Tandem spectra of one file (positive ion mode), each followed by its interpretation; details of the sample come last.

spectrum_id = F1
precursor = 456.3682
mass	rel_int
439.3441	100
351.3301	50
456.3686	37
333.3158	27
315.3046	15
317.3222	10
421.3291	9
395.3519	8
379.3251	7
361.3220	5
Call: Mass differences fit NH3 to 439.3441. Ion formula probably C26H50NO5+. This ion alone may not settle the call. (p = 0.83). tR 238 s.

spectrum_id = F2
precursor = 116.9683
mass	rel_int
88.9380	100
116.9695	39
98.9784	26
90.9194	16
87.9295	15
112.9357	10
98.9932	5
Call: Likely inorganic or metal-containing ion. (p = 0.80). tR 189 s.

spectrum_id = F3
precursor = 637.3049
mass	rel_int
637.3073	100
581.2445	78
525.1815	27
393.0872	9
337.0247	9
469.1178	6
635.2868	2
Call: Mass differences fit C4H8 to 581.2445. Ion formula probably C33H51O8P2+. This ion alone may not settle the call. (p = 0.76). tR 154 s.

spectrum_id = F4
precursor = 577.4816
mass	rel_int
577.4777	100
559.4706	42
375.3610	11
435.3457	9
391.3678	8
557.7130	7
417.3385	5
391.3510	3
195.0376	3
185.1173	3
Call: Mass differences fit H2O to 559.4706. Candidate ion formulas, none certain: C36H65O5+ (57% of fragment height). Top candidate: [M+H]+ of C36H64O5. Assuming C36H65O5+: peaks explained: 559.4706 C36H63O4+, 435.3457 C27H47O4+, 417.3385 C27H45O3+, 375.3610 C26H47O+, 185.1173 C10H17O3+. tR 143 s.

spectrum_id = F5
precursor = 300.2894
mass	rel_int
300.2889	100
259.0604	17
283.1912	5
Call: Composition C18H38NO2+; not identified further. This scan alone may not settle the call. tR 149 s.

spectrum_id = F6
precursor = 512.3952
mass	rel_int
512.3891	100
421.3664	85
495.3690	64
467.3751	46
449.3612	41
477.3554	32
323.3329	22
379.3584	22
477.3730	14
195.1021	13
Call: Mass differences fit NH3 to 495.3690, CH3NO to 467.3751. Candidate ion formulas, none certain: C29H54NO6+ (68% of fragment height). Top candidate: [M+NH4]+ of C29H50O6. tR 230 s.

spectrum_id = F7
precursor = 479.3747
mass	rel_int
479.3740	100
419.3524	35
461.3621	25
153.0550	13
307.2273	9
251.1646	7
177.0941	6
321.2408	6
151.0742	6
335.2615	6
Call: Fragments: 461.3621 C29H49O4+, 419.3524 C27H47O3+, 153.0550 C8H9O3+. Ion C29H51O5+, likely [M+H]+ of C29H50O5; structure open. (p = 0.81). tR 250 s.

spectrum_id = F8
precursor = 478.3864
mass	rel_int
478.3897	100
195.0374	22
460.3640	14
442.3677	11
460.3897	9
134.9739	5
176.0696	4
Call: Mass differences fit 2 H2O to 442.3677. Ion formula probably C29H52NO4+. This scan alone may not settle the call. tR 203 s.

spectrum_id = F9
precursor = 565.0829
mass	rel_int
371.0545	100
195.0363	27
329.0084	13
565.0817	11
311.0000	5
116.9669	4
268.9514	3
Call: Candidate ion formulas, none certain: C16H27N2O16P2+ (93% of fragment height). tR 205 s.

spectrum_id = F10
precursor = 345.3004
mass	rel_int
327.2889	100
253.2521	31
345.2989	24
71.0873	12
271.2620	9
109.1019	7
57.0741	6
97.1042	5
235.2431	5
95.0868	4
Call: Tentatively the lipid MG 17:0 (C20H40O4, [M+H]+). This scan alone may not settle the call. (p = 0.58). tR 195 s.

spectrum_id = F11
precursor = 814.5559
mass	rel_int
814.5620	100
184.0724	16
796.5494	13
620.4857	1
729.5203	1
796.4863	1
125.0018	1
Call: Mass differences fit H2O to 796.5494. Ion C44H81NO10P+, likely [M+H]+ of C44H80NO10P; structure open. (p = 0.72). tR 226 s.

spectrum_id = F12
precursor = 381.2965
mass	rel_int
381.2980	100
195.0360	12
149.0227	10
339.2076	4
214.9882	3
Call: Ion formula probably C21H42NaO4+. This ion alone may not settle the call. tR 223 s.

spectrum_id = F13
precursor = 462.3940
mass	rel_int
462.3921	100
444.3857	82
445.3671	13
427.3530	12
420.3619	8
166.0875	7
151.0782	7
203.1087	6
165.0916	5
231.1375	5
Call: Mass differences fit NH3 to 445.3671, H2O to 444.3857. Candidate ion formulas, none certain: C29H52NO3+ (51% of fragment height). Top candidate: [M+H]+ of C29H51NO3. Assuming C29H52NO3+: fragments: 445.3671 C29H49O3+, 444.3857 C29H50NO2+, 166.0875 C9H12NO2+. tR 248 s.

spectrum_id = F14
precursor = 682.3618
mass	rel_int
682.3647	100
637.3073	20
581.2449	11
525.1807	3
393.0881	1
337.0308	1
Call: Mass differences fit C2H7N to 637.3073. Candidate ion formulas, none certain: C31H56NO15+ (100% of fragment height). tR 157 s.

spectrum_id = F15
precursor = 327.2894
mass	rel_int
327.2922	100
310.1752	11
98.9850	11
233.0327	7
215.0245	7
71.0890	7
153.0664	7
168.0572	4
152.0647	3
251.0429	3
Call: No annotation. tR 184 s.

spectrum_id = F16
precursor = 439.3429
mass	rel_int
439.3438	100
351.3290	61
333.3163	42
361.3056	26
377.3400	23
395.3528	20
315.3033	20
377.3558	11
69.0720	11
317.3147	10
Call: Mass differences fit CO2 to 395.3528. Ion formula probably C26H47O5+. This scan alone may not settle the call. tR 240 s.

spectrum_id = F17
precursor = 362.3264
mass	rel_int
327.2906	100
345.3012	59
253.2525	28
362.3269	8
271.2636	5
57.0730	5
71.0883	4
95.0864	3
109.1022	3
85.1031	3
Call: Mass differences fit NH3 to 345.3012, H2O + NH3 to 327.2906. Likely the lipid MG 17:0 (C20H40O4, [M+NH4]+). (p = 0.83). tR 189 s.

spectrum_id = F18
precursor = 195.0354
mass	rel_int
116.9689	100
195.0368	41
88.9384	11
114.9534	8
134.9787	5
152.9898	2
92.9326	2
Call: Likely inorganic or metal-containing ion. (p = 0.80). tR 169 s.

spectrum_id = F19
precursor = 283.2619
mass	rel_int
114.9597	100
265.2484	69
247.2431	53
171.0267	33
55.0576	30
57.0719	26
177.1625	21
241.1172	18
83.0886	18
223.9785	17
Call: Composition C18H35O2+; not identified further. Much of the strong signal is not assigned to this ion. tR 184 s.

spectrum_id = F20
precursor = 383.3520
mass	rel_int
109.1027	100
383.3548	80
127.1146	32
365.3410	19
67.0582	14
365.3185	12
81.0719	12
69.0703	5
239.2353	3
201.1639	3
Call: Mass differences fit H2O to 365.3410. Ion formula probably C24H47O3+. This scan alone may not settle the call. tR 219 s.

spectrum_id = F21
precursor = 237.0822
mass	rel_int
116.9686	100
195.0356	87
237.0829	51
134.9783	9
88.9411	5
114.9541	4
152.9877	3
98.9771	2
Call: Reads as calcium adduct ion (CaC8H21O3S+). (p = 0.93). tR 202 s.

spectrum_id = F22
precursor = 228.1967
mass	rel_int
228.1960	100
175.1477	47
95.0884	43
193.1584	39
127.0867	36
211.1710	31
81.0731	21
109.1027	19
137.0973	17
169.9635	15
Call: Mass differences fit NH3 to 211.1710. Composition C13H26NO2+; not identified further. This scan alone may not settle the call. tR 200 s.

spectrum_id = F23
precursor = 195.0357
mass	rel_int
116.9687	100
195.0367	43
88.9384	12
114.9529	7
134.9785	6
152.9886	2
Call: Likely inorganic or metal-containing ion. (p = 0.80). tR 202 s.

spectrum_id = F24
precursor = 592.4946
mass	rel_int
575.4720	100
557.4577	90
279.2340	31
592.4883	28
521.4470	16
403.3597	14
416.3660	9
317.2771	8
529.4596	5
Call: Mass differences fit H2O + NH3 to 557.4577. Ion formula probably C36H66NO5+. This ion alone may not settle the call. tR 178 s.

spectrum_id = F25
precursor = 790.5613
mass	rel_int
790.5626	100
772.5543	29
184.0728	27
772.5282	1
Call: Mass differences fit H2O to 772.5543. Ion formula probably C42H81NO10P+. tR 206 s.

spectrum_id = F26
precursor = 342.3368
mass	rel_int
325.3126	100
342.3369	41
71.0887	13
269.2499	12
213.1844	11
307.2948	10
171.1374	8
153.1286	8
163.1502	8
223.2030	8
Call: Composition C21H44NO2+; not identified further. This scan alone may not settle the call. tR 242 s.

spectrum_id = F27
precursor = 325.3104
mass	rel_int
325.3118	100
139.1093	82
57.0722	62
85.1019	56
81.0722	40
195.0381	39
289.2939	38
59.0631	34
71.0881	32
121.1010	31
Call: Ion formula probably C21H41O2+. tR 242 s.

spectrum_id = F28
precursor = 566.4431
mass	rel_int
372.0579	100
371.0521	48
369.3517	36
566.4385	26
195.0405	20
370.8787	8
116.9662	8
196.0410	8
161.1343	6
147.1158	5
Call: Ion formula probably C33H60NO6+. This scan alone may not settle the call. Much of the strong signal is not assigned to this ion. tR 251 s.

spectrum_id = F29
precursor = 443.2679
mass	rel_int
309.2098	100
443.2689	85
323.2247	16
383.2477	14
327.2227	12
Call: Mass differences fit C2H4O2 to 383.2477. Candidate ion formulas, none certain: C21H39N4O4S+ (86% of fragment height). tR 190 s.

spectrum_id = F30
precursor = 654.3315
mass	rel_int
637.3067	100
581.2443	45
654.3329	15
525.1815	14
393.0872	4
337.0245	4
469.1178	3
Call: Mass differences fit NH3 to 637.3067. Fragments: 637.3067 C33H51O8P2+, 581.2443 C29H43O8P2+, 525.1815 C25H35O8P2+, 393.0872 C15H23O8P2+. [M+NH4]+ of C33H50O8P2; best candidate, uncertain: CC(C)(C)c1ccc(OP2(=O)OCC3(CO2)COP(=O)(Oc2ccc(C(C)(C)C)cc2C(C)(C)C)OC3)c(C(C)(C)C)c1. (p = 0.63). tR 155 s.
Ranked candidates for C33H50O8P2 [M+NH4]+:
0.63 CC(C)(C)c1ccc(OP2(=O)OCC3(CO2)COP(=O)(Oc2ccc(C(C)(C)C)cc2C(C)(C)C)OC3)c(C(C)(C)C)c1
0.37 none of these

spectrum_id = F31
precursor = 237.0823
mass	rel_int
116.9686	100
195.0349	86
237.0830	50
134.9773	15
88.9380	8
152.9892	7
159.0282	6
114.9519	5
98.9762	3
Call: Reads as calcium adduct ion (CaC8H21O3S+). (p = 0.93). tR 182 s.

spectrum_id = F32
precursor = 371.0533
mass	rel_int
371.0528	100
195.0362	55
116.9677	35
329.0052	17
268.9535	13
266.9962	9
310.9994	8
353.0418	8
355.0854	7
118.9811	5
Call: Likely metal adduct ion. (p = 0.78). tR 182 s.

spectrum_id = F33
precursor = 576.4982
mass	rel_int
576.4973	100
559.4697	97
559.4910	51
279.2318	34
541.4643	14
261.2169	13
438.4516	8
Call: Mass differences fit H2O + NH3 to 541.4643. Composition C36H66NO4+; not identified further. This scan alone may not settle the call. tR 251 s.

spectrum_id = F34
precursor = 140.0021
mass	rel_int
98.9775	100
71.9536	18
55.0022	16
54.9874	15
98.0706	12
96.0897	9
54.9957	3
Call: Likely inorganic or metal-containing ion. (p = 0.80). tR 204 s.

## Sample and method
Organism or sample type: Homo sapiens
Material: plasma
Method: QTOF positive mode
Study: Metabolomics Workbench ST000661 - GNPS - CHOICE clinical weight loss study
Repository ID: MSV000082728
